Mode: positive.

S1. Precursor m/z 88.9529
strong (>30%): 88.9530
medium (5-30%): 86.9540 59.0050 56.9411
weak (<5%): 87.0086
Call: Reads as inorganic or metal-containing ion. Estimated probability 0.80. tR 13.7 min.

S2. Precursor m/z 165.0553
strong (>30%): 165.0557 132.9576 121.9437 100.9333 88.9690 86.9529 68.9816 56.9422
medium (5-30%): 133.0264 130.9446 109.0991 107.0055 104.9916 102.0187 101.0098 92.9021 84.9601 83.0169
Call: Tentative composition C9H9O3+. This ion alone may not settle the call. Much of the strong signal is not assigned to this ion. tR 13.9 min.

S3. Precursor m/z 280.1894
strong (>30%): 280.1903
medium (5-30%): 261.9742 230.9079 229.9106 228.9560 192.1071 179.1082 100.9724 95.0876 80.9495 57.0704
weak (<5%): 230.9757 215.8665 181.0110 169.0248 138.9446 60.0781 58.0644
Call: No confident match or formula. tR 14.0 min.

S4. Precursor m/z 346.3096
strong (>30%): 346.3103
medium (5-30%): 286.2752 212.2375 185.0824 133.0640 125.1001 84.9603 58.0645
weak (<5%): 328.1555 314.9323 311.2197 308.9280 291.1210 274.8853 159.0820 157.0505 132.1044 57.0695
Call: Tentative composition C23H40NO+. A better scan would help confirm this. tR 14.1 min.

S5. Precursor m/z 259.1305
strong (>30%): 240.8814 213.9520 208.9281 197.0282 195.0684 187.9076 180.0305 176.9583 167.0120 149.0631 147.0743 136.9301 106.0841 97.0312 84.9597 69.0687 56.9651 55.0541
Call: Unknown. tR 14.1 min.

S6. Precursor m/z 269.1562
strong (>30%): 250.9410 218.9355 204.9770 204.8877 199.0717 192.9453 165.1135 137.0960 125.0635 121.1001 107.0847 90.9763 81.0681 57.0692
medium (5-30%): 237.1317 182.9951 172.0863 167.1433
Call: No annotation. tR 14.2 min.

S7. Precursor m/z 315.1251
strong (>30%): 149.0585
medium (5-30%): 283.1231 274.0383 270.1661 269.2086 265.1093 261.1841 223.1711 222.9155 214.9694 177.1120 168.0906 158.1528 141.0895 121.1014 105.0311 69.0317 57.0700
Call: Tentative composition C18H19O5+. tR 14.2 min.

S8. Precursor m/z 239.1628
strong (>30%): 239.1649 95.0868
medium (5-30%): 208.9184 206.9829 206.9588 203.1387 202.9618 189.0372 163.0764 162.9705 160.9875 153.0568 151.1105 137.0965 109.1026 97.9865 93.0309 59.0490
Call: Unknown. tR 14.2 min.

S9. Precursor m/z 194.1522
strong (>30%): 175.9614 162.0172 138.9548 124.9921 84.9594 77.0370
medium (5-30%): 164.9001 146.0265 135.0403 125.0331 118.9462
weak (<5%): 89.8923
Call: Tentative composition C10H21NNaO+. This ion alone may not settle the call. Much of the strong signal is not assigned to this ion. tR 14.4 min.

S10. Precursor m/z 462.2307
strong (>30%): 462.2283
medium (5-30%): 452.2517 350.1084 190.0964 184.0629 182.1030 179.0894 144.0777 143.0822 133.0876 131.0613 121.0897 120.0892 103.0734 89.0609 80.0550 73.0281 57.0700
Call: No annotation. tR 14.4 min.

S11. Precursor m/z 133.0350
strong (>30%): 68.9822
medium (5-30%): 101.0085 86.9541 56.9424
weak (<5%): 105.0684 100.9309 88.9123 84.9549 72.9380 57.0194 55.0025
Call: Probably not a sample metabolite as such: magnesium adduct ion, MgC3H9O4+. Estimated probability 0.74. tR 14.5 min.

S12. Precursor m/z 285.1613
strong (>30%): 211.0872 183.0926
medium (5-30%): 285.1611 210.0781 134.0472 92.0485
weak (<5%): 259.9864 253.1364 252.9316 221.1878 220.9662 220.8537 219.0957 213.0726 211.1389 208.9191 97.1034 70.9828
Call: Ranked ion formulas (unconfirmed): C17H21N2O2+ 0.92. Top candidate: [M+H]+ of C17H20N2O2. If C17H21N2O2+: fragments: 211.0872 C13H11N2O+, 183.0926 C12H11N2+. tR 14.6 min.

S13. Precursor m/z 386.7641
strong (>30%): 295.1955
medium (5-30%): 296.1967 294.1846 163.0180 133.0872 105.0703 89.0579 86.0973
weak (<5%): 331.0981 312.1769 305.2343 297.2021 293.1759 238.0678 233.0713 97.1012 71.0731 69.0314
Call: No confident match or formula. tR 14.6 min.

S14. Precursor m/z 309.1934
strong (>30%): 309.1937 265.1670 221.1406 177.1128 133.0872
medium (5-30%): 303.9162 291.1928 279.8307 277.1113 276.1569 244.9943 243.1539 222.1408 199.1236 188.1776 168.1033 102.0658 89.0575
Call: Ranked ion formulas (unconfirmed): C15H25N4O3+ 0.28. tR 14.7 min.

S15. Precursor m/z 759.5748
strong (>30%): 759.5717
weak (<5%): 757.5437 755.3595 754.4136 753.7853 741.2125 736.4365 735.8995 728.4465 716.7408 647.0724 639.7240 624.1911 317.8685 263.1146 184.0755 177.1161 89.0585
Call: Tentative composition C42H81NO8P+. What was isolated is the M+1 isotope of that ion. tR 14.9 min.

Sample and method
Instrument: 6545 Q-TOF LC/MS
Sample metadata: run type: pooled QC
Study: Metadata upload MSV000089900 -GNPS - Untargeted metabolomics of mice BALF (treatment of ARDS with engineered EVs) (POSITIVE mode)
